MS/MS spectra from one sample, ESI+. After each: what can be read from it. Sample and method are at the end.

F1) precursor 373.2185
89.0606;92 C4H9O2+
109.1026;69 C8H13+
133.0865;51 C6H13O3+
135.1183;100 C10H15+
137.0969;34 C9H13O+
151.1125;24 C10H15O+
175.1488;49 C13H19+ loss of C6H14O7
177.1157;32
193.1621;53
211.1726;50
-> C19H33O7+; most likely C19H32O7 as [M+H]+. No structure assigned. Likely class: Fatty Acyls. A better scan would help confirm this. It comes off at 3.6 min.
Structure candidates for C19H32O7 [M+H]+, most likely first: CC1=CC(=O)CC(C)(C)C1CCC(C)OC1OC(CO)C(O)C(O)C1O: 11%; other: 89%

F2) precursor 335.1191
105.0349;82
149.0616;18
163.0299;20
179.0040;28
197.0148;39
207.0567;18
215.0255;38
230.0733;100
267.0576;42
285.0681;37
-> Likely metal adduct ion. It comes off at 3.7 min.

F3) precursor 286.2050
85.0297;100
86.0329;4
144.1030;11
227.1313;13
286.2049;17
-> Precursor loses C3H9N to 227.1313. Fragments with one fitting formula: 85.0297 C4H5O2+. It comes off at 3.7 min.

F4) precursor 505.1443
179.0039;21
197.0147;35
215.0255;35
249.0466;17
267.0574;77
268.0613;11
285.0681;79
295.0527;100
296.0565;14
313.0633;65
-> Likely iron adduct ion: FeC17H34N2O10Na+. It comes off at 3.7 min.

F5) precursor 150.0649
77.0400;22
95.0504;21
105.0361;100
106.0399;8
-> Tentative composition C7H8N3O+. A better scan would help confirm this. Much of the strong signal is not assigned to this ion. It comes off at 3.7 min.

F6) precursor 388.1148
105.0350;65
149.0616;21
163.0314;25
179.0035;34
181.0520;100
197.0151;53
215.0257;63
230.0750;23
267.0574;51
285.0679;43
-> Tentative formulas, best first: C19H22N3O2S2+ (96% of fragment height). It comes off at 3.7 min.

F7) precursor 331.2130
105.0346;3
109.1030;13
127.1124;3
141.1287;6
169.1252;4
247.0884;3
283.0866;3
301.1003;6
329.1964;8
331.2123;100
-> Tentative formulas, best first: C18H27N4O2+ (55% of fragment height). Fragments with one fitting formula: 109.1030 C8H13+. It comes off at 3.8 min.

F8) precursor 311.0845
92.0505;22 C6H6N+
108.0455;39 C6H6NO+
154.0630;11
155.0704;8 C8H11O3+ loss of C4H4N4OS
156.0132;40 C6H6NO2S+ loss of C6H9N3O2
156.0786;100
173.0589;8
218.0256;7
245.1061;11 C12H13N4O2+ loss of H2O2S
311.0845;17 C12H15N4O4S+ (precursor)
-> Tentatively Sulfadimethoxine, COc1cc(NS(=O)(=O)c2ccc(N)cc2)nc(OC)n1 (C12H14N4O4S, [M+H]+). A better scan would help confirm this. It comes off at 3.8 min.
Structure candidates for C12H14N4O4S [M+H]+, most likely first: Sulfadimethoxine, COc1cc(NS(=O)(=O)c2ccc(N)cc2)nc(OC)n1: 66%; sulphamoprine, COc1cc(OC)nc(NS(=O)(=O)c2ccc(N)cc2)n1: 8%; Sulfadoxine, COc1ncnc(NS(=O)(=O)c2ccc(N)cc2)c1OC: 4%; other: 22%

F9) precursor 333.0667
109.1027;28 C8H13+
149.0627;20
179.0036;24
191.0617;28
197.0143;29
209.0717;48
215.0242;30
331.1561;22
331.2136;29
333.0671;100 C12H14N4NaO4S+ (precursor)
-> Tentative composition C12H14N4NaO4S+. Likely class: Benzene and substituted derivatives. This ion alone may not settle the call. It comes off at 3.8 min.

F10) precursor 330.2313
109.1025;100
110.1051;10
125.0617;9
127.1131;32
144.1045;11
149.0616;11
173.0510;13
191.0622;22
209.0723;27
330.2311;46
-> Fragments with one fitting formula: 125.0617 C7H9O2+, 109.1025 C8H13+. It comes off at 3.8 min.

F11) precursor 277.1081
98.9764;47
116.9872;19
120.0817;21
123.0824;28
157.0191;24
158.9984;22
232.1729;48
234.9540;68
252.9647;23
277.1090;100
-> Fragments with one fitting formula: 123.0824 C8H11O+. It comes off at 3.9 min.

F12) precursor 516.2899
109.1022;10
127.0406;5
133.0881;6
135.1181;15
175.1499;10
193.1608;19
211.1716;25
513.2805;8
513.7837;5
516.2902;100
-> Fragments with one fitting formula: 135.1181 C10H15+, 109.1022 C8H13+. It comes off at 3.9 min.

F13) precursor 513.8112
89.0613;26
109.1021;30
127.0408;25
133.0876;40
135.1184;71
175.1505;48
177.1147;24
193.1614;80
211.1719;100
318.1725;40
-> Fragments with one fitting formula: 135.1184 C10H15+, 109.1021 C8H13+, 89.0613 C4H9O2+. Possible markers: 89.0613 (polyethylene glycol unit). It comes off at 3.9 min.

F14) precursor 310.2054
79.0562;7 C6H7+
81.0714;14 C6H9+
85.0295;100 C4H5O2+
93.0709;7 C7H9+
105.0713;10 C8H9+
121.1026;6 C9H13+ loss of C8H15NO4
131.0872;5 C10H11+ loss of C7H17NO4
144.1038;13 C7H14NO2+ loss of C10H14O2
157.0515;13 C7H9O4+ loss of C10H19N
310.2055;15 C17H28NO4+ (precursor)
-> Tentatively the lipid CAR 10:3 (C17H27NO4, [M+H]+). It comes off at 3.9 min.

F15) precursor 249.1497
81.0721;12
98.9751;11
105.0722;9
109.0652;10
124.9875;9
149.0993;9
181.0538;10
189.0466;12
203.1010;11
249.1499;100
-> Tentative composition C15H21O3+. A better scan would help confirm this. It comes off at 4.0 min.

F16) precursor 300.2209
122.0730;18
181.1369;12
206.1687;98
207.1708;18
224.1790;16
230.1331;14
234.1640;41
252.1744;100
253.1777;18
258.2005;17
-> Tentative formulas, best first: C16H30NO4+ (68% of fragment height). It comes off at 4.0 min.

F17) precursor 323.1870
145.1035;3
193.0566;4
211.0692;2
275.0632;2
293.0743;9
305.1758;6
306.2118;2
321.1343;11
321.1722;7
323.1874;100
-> Tentative composition C16H28NaO5+. A better scan would help confirm this. It comes off at 4.1 min.

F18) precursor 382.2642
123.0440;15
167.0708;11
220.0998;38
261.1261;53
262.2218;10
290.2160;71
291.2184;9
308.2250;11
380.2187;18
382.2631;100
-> Tentative composition C21H36NO5+. A better scan would help confirm this. It comes off at 4.1 min.

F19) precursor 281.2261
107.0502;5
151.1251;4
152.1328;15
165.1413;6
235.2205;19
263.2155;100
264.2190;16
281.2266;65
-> Tentative formulas, best first: C16H29N2O2+ (65% of fragment height). Precursor loses H2O to 263.2155, CH2O2 to 235.2205. It comes off at 4.1 min.

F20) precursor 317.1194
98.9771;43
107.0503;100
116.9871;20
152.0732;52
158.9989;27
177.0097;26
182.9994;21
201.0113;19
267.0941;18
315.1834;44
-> Tentative composition C15H22ClO5+. A better scan would help confirm this. Much of the strong signal is not assigned to this ion. It comes off at 4.1 min.

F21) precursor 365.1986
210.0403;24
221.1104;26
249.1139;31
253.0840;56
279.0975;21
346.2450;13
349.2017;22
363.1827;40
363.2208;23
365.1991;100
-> Tentative composition C20H29O6+. A better scan would help confirm this. It comes off at 4.1 min.

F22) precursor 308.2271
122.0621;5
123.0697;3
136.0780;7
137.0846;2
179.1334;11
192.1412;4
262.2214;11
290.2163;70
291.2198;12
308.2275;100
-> Precursor loses H2O to 290.2163, CH2O2 to 262.2214. It comes off at 4.2 min.

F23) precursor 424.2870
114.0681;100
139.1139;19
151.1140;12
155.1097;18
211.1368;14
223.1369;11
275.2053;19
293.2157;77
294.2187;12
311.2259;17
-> Fragments with one fitting formula: 139.1139 C9H15O+. It comes off at 4.3 min.

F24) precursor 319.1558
99.0452;15 C5H7O2+
203.0710;100 C12H11O3+ loss of C6H12O2
211.0779;31
217.0821;16
233.1541;13 C15H21O2+ loss of C3H2O3
245.0794;35 C14H13O4+ loss of C4H10O
261.1144;16 C15H17O4+ loss of C3H6O
317.1418;15
317.2276;25
319.1546;32 C18H23O5+ (precursor)
-> Tentative composition C18H23O5+. A better scan would help confirm this. It comes off at 4.3 min.

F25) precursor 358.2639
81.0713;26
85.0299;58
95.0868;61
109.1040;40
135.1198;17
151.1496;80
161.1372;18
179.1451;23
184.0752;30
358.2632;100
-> Fragments with one fitting formula: 151.1496 C11H19+, 95.0868 C7H11+, 85.0299 C4H5O2+, 81.0713 C6H9+. It comes off at 4.3 min.

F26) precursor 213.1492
84.9610;20
91.0546;8 C7H7+ loss of C5H14O3
95.0502;7 C6H7O+ loss of C6H14O2
105.0354;100 C7H5O+ loss of C5H16O2
106.0388;9
107.0870;10 C8H11+ loss of C4H10O3
133.1028;11 C10H13+ loss of C2H8O3
135.1178;15 C10H15+ loss of C2H6O3
149.0616;33
171.0344;7
-> Tentative composition C12H21O3+. It comes off at 4.4 min.

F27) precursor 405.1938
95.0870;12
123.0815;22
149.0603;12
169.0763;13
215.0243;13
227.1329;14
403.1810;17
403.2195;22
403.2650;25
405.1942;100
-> Fragments with one fitting formula: 95.0870 C7H11+. It comes off at 4.4 min.

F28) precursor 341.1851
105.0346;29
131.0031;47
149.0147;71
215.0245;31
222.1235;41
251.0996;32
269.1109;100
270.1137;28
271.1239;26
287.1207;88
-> No annotation. It comes off at 4.5 min.

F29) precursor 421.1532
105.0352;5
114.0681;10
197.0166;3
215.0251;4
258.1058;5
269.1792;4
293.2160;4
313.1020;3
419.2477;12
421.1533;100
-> No confident match or formula. It comes off at 4.5 min.

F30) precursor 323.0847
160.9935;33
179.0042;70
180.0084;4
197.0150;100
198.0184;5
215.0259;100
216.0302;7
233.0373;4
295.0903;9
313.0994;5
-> Tentative formulas, best first: C18H15N2O2S+ (88% of fragment height); C12H16N2NaO7+ (88% of fragment height). The first would be C18H14N2O2S as [M+H]+. It comes off at 4.6 min.

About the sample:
Organism or sample type: Homo sapiens
Mass spectrometer: impact
Material: feces
Extract: methanol-water (1:1)
Method: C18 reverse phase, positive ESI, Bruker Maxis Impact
Clinical group: healthy
Project: SEED Grants - - Fecal
